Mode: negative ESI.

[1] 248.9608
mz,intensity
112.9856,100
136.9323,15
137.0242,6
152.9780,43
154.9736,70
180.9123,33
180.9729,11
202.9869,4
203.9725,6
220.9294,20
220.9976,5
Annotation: Likely inorganic or metal-containing ion. Collision energy 35.

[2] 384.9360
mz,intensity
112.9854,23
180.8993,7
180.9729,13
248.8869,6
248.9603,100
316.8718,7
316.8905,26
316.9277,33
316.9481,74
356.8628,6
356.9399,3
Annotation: Likely inorganic or metal-containing ion. Collision energy 35.

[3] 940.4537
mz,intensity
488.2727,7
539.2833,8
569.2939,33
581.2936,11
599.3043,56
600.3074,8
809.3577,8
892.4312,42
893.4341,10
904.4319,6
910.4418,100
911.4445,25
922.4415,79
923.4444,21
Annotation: [M-H]- of C43H63N11O13; a weak lead is CC(C)CC(NC(=O)C(CC(C)C)NC(=O)C(CO)NC(=O)C(C)NC(=O)C(CO)NC(=O)C(CCC(=O)O)NC(=O)C(Cc1c[nH]c2ccccc12)NC(=O)C(N)Cc1cnc[nH]1)C(=O)O or something close to it. Collision energy 35.
Ranked candidates for C43H63N11O13 [M-H]-: CC(C)CC(NC(=O)C(CC(C)C)NC(=O)C(CO)NC(=O)C(C)NC(=O)C(CO)NC(=O)C(CCC(=O)O)NC(=O)C(Cc1c[nH]c2ccccc12)NC(=O)C(N)Cc1cnc[nH]1)C(=O)O 15%; other 85%
Peak formulas, by exact mass: 922.4415 C43H60N11O12- (H2O lost); 910.4418 C42H60N11O12- (CH2O lost); 904.4319 C43H58N11O11- (2 H2O lost); 892.4312 C42H58N11O11- (CH4O2 lost); 809.3577 C37H49N10O11-

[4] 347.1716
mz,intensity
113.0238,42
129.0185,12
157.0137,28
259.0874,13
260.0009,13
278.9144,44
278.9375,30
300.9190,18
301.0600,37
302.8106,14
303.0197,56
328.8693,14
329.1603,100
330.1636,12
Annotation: Tentative composition C16H27O8-. Some main peaks are unassigned, so the spectrum may be mixed. Collision energy 35.

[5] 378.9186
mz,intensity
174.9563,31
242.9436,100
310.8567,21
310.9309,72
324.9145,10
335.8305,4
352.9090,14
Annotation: Likely inorganic or metal-containing ion. Collision energy 35.

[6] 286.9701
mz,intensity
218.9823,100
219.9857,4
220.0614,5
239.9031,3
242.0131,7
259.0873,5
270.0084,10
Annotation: Likely inorganic or metal-containing ion. Collision energy 35.

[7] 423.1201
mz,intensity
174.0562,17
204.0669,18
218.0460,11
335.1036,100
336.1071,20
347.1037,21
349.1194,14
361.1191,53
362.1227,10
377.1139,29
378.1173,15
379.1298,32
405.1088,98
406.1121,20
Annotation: Tentative composition C22H19N2O7-. Collision energy 35.
Peak formulas, by exact mass: 405.1088 C22H17N2O6- (H2O lost); 379.1298 C21H19N2O5- (CO2 lost); 377.1139 C21H17N2O5- (CH2O2 lost); 361.1191 C21H17N2O4- (CH2O3 lost); 349.1194 C20H17N2O4- (C2H2O3 lost); 347.1037 C20H15N2O4- (C2H4O3 lost); 335.1036 C19H15N2O4- (C3H4O3 lost); 218.0460 C11H8NO4-; 204.0669 C11H10NO3-; 174.0562 C10H8NO2-

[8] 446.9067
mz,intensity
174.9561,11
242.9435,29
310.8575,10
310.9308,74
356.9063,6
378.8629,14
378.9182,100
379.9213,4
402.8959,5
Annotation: Likely inorganic or metal-containing ion. Collision energy 35.

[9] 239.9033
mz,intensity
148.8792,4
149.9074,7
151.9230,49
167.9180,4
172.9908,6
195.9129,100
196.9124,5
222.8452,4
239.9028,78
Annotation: Likely inorganic or metal-containing ion. Collision energy 35.

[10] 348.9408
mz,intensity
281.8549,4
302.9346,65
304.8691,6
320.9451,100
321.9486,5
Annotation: Likely inorganic or metal-containing ion. Collision energy 35.

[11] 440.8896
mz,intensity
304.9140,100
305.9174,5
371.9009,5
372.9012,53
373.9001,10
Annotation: Likely inorganic or metal-containing ion. Collision energy 35.

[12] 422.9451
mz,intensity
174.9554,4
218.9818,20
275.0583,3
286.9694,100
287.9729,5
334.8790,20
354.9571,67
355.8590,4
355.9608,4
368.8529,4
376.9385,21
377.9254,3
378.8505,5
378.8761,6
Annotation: Likely inorganic or metal-containing ion. Collision energy 35.

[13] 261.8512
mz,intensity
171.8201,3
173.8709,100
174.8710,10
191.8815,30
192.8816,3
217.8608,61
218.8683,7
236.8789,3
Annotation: Likely inorganic or metal-containing ion. Collision energy 35.

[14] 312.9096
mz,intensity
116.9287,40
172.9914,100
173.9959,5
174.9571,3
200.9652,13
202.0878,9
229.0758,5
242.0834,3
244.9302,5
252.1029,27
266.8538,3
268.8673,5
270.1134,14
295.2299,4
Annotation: Likely inorganic or metal-containing ion. Collision energy 35.

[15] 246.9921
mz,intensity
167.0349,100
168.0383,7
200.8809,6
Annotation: [M-H]- of C8H8O7S; probably vanillic acid sulfateacid lactone, COc1cc(C(=O)O)ccc1OS(=O)(=O)O or a near isomer. Class: Benzene and substituted derivatives. Collision energy 35.
Ranked candidates for C8H8O7S [M-H]-: vanillic acid sulfateacid lactone, COc1cc(C(=O)O)ccc1OS(=O)(=O)O 44%; 4-methoxy-3-(sulfooxy)benzoic acid, COc1ccc(C(=O)O)cc1OS(=O)(=O)O 10%; other 46%
Peak formulas, by exact mass: 167.0349 C8H7O4- (SO3 lost)

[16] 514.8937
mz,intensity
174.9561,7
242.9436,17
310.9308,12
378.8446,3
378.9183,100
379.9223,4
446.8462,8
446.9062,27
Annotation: Likely inorganic or metal-containing ion. Collision energy 35.

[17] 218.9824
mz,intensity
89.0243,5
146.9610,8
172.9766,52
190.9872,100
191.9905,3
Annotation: Likely inorganic or metal-containing ion. Collision energy 35.

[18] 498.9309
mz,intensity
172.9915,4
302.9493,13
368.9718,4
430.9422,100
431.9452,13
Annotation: Likely inorganic or metal-containing ion. Collision energy 35.

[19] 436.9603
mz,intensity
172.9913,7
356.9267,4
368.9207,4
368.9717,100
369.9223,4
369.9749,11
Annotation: Likely inorganic or metal-containing ion. Collision energy 35.

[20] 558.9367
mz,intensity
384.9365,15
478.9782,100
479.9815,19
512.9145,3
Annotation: Likely inorganic or metal-containing ion. Collision energy 35.

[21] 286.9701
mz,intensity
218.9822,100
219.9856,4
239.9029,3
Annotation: Likely inorganic or metal-containing ion. Collision energy 35.

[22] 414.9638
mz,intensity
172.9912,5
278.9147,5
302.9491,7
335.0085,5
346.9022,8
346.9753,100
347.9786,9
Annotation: Likely inorganic or metal-containing ion. Collision energy 35.

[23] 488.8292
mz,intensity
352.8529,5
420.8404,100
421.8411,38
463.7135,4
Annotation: Likely inorganic or metal-containing ion. Collision energy 35.

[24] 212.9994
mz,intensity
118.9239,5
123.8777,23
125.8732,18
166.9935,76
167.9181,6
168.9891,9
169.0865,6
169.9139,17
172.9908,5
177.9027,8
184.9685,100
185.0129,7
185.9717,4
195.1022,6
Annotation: The ion is C4H3F6O3-. Some main peaks are unassigned, so the spectrum may be mixed. Collision energy 35.

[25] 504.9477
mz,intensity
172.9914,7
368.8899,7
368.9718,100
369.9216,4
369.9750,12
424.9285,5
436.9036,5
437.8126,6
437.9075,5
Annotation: Likely inorganic or metal-containing ion. Collision energy 35.

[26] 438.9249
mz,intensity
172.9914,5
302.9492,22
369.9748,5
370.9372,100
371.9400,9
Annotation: Likely inorganic or metal-containing ion. Collision energy 35.

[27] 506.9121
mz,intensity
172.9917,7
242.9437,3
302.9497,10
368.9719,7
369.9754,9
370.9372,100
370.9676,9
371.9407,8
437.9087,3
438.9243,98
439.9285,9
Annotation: Likely inorganic or metal-containing ion. Collision energy 35.

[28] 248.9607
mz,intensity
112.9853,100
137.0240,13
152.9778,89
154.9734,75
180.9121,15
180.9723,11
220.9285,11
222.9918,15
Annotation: Likely inorganic or metal-containing ion. Collision energy 35.

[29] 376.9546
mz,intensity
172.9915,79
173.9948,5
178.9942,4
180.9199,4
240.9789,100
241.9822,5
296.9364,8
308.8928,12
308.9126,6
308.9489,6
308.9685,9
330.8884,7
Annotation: Likely inorganic or metal-containing ion. Collision energy 35.
